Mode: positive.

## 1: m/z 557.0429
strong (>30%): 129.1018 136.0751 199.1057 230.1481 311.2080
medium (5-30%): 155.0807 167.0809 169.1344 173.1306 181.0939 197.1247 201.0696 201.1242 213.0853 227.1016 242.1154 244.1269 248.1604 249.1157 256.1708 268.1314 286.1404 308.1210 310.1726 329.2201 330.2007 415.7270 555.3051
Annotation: No confident match or formula. It comes off at 3.5 min.

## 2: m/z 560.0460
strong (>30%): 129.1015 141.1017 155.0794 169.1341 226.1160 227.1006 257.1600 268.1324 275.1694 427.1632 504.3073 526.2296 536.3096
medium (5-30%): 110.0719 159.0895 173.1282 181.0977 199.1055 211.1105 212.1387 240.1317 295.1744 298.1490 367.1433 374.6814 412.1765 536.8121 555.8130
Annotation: Fragments with one fitting formula: 169.1341 C9H17N2O+. It comes off at 3.2 min.

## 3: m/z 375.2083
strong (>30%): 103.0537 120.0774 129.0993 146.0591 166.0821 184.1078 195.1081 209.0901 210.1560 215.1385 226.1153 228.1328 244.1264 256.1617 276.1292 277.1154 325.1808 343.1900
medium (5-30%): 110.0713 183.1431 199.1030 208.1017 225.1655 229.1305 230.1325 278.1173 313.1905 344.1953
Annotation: Fragments with one fitting formula: 103.0537 C8H7+. It comes off at 3.5 min.

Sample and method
Organism: Homo sapiens
Instrument: maXis
Preparation in this study: 2013 protocol into aqueous and organic fractions; UPLC-QTOF MS on a maXis instrument.
Study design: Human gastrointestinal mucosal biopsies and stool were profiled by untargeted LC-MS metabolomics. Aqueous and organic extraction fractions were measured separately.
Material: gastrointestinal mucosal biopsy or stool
Method: aqueous extract, maXis
Title: Human dataset
Tags: Human, Gastrointestinal tract
